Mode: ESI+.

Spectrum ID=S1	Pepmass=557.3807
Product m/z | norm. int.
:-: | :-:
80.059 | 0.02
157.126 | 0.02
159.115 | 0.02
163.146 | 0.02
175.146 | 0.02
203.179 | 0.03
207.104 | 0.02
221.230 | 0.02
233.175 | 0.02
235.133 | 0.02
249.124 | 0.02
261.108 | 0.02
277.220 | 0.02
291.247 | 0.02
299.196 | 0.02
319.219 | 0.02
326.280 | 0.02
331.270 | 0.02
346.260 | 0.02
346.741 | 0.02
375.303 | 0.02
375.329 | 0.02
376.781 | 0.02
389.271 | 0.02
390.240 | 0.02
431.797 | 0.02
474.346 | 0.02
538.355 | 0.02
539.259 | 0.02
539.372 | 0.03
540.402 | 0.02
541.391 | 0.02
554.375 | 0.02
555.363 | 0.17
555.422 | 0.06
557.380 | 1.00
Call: Ion formula probably C32H54NaO6+. Retention 567 s.

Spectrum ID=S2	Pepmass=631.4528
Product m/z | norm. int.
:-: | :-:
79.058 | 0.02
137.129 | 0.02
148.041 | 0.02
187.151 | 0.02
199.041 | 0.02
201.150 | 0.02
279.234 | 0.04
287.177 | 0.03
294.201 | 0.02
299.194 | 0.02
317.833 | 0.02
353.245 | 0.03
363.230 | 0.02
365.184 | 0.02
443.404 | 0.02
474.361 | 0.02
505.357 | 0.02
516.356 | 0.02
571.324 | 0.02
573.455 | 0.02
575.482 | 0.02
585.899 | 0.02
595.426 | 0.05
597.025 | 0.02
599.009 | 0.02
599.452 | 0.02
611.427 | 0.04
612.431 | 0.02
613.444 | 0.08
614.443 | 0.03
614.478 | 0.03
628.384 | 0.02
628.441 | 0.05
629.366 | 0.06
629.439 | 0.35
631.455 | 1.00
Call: Tentative formulas, best first: C36H64NaO7+, score 0.18. Retention 567 s.

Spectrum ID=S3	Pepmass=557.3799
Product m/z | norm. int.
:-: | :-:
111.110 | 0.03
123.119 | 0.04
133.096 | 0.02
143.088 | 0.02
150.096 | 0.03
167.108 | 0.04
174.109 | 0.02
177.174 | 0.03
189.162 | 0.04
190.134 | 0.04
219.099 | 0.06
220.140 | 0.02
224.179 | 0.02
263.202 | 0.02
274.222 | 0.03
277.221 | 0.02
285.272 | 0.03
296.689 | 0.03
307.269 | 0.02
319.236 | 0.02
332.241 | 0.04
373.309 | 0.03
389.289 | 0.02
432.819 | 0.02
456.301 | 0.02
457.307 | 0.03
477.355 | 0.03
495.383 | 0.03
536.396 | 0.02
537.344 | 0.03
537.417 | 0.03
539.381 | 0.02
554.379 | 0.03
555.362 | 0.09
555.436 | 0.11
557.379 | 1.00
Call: Ion formula probably C32H54NaO6+. This scan alone may not settle the call. Retention 569 s.

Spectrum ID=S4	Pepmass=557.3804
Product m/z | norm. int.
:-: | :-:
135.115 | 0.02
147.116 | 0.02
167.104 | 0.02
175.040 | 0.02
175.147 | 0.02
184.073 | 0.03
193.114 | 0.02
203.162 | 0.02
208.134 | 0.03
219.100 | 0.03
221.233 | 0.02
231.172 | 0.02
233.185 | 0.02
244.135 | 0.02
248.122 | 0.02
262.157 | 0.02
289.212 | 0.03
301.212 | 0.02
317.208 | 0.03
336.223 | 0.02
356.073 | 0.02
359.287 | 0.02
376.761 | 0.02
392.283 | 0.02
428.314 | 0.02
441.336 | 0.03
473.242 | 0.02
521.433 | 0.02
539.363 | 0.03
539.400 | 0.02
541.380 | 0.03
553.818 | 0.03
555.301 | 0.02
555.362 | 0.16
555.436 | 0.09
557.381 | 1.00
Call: Ion formula probably C32H54NaO6+. Retention 568 s.

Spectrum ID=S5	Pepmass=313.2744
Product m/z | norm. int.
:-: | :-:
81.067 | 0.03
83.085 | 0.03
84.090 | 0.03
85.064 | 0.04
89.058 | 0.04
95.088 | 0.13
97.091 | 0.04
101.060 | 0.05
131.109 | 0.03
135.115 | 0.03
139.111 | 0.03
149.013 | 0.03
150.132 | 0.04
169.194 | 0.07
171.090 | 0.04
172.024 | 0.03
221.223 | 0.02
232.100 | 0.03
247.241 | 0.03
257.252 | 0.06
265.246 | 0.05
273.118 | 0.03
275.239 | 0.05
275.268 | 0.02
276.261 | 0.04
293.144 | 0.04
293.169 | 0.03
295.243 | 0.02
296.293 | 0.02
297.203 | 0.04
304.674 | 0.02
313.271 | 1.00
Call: By mass alone: 169.194 C12H25+, 101.060 C5H9O2+, 85.064 C5H9O+. Retention 566 s.

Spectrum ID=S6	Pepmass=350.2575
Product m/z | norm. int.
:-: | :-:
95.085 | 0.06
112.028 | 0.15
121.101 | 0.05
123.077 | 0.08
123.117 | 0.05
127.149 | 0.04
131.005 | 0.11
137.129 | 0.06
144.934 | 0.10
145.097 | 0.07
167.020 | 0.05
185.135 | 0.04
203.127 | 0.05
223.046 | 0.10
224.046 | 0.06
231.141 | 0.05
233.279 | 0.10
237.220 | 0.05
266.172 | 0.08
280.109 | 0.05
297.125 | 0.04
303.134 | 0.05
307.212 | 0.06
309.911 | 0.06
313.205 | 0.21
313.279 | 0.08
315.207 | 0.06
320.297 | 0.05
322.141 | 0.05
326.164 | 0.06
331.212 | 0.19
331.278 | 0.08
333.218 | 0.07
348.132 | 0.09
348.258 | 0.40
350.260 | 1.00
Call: By mass alone: 145.097 C6H13N2O2+, 123.117 C9H15+, 121.101 C9H13+. Retention 577 s.

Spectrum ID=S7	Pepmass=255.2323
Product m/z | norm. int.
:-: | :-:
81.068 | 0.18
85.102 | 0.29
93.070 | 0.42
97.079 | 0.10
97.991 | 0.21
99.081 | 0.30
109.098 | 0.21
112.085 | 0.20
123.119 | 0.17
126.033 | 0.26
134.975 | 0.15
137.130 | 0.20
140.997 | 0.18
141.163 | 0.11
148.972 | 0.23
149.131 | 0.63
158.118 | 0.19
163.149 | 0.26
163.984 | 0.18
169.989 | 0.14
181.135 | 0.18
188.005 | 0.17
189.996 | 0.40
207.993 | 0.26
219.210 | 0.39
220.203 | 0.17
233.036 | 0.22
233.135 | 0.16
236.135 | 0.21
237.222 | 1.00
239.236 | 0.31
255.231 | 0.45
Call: The ion is C16H31O2+. This scan alone may not settle the call. Some main peaks are unassigned, so the spectrum may be mixed. Retention 566 s.

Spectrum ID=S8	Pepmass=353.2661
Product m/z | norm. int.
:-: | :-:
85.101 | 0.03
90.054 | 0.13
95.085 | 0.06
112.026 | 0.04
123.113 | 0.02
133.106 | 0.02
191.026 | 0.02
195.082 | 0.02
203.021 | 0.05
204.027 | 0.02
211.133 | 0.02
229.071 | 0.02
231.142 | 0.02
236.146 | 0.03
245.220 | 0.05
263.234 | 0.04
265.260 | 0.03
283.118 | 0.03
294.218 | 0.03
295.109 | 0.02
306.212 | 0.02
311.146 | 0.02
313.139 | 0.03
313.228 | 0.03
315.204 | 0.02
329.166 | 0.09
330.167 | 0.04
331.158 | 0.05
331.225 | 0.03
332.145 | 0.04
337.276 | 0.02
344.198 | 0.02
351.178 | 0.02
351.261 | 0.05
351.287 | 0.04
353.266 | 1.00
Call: The ion is C19H38NaO4+. Another ion of the same compound would help confirm this. Retention 570 s.

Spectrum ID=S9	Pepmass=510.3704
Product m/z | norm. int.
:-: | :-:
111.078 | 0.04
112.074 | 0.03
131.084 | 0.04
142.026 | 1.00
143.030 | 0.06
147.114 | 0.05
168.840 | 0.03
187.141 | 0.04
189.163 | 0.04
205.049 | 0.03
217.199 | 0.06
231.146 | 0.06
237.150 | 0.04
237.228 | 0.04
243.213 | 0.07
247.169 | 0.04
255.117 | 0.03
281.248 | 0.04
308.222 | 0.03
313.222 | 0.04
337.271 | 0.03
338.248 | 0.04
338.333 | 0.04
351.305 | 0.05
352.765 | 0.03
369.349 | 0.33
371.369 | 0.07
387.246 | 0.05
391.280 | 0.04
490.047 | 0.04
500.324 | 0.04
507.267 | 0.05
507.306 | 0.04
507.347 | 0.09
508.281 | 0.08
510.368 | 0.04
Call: [M+H]+ of C29H52NO4P; a weak lead is CC(C)CCCC(C)C1CCC2C3CC=C4CC(OP(=O)(O)OCCN)CCC4(C)C3CCC12C or something close to it. Retention 566 s.
Chance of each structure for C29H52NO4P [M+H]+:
CC(C)CCCC(C)C1CCC2C3CC=C4CC(OP(=O)(O)OCCN)CCC4(C)C3CCC12C, p=0.22
other, p=0.78
Fragment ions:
142.026 C2H9NO4P+
510.368 C29H53NO4P+ precursor

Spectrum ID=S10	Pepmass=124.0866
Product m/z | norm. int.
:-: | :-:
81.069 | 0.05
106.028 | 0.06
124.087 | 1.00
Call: Ion formula probably C6H10N3+. This scan alone may not settle the call. Retention 567 s.

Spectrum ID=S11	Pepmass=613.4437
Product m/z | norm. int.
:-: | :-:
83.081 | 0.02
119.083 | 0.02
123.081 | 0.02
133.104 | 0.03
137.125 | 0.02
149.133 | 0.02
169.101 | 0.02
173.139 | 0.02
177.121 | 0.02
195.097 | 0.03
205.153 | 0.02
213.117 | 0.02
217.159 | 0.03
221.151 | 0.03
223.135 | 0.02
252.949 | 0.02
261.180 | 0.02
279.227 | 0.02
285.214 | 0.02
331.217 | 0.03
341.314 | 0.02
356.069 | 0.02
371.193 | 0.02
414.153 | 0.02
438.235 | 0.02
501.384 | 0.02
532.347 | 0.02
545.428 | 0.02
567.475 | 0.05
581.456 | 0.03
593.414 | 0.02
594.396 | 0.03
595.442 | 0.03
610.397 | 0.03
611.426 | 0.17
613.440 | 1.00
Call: Ion formula probably C36H62NaO6+. Retention 571 s.

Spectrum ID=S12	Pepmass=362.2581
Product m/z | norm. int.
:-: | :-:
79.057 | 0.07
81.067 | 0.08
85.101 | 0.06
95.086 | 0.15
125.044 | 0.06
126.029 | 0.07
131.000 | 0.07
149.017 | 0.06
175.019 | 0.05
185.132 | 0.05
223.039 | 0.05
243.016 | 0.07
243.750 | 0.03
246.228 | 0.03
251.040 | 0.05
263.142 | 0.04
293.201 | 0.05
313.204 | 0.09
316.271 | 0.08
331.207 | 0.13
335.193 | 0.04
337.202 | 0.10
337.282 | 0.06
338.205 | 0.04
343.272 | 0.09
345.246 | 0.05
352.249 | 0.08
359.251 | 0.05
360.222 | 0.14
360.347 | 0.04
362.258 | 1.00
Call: By mass alone: 95.086 C7H11+, 85.101 C6H13+. Retention 566 s.

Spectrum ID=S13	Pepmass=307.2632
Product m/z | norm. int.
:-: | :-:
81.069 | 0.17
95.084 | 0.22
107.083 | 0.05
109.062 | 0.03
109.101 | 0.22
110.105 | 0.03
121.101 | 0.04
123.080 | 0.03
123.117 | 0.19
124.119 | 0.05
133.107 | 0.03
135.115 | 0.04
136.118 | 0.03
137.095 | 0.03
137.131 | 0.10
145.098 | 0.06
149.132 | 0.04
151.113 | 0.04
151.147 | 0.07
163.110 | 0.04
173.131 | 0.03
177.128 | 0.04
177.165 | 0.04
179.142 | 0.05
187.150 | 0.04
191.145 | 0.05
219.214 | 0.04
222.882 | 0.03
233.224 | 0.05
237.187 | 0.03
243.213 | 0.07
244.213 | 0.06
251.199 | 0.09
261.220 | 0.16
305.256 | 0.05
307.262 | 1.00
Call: The ion is C20H35O2+. This scan alone may not settle the call. Retention 571 s.

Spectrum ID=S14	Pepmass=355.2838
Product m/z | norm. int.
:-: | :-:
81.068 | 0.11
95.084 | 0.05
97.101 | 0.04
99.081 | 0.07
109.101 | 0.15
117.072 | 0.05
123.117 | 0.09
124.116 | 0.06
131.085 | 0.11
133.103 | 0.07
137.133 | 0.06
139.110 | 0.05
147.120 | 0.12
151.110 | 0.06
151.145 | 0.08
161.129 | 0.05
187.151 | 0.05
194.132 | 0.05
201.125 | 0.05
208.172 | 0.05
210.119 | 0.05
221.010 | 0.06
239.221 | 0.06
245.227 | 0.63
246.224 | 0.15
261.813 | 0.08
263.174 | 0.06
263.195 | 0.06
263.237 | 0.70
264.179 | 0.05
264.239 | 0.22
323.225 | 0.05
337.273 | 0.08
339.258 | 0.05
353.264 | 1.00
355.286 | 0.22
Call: The ion is C21H39O4+. Retention 565 s.

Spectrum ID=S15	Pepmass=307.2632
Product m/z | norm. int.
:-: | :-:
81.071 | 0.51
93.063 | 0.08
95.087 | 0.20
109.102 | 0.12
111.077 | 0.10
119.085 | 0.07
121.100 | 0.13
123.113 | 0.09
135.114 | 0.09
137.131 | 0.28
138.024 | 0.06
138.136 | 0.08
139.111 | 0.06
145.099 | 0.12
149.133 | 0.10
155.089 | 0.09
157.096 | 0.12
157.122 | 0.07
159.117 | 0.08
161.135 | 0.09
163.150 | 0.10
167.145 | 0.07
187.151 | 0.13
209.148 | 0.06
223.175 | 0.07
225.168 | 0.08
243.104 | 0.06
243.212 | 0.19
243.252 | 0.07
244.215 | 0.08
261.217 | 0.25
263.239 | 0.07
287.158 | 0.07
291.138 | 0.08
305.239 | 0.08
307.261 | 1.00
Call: By mass alone: 157.122 C9H17O2+. Retention 561 s.

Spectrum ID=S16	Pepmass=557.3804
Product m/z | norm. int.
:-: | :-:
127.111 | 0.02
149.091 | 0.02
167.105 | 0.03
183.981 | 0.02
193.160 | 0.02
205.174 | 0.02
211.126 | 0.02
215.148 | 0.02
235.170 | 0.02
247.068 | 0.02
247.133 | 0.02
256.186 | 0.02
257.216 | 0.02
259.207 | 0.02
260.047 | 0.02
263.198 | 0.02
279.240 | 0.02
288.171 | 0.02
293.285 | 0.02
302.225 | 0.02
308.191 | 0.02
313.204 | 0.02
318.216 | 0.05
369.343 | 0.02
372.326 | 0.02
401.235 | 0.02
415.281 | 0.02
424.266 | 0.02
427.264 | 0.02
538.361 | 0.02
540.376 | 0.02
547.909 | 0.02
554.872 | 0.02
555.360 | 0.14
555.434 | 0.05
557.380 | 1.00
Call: Ion formula probably C32H54NaO6+. This scan alone may not settle the call. Retention 570 s.

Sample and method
Organism: Mus musculus
Mass spectrometer: maXis
Material: feces
Extract: ethanol-water (9:1)
Treatment: high-fat diet
Health: HCC
Time: 11 months
Method: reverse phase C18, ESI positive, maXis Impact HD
Strain: C57Bl/6
Antibiotics: none
Title: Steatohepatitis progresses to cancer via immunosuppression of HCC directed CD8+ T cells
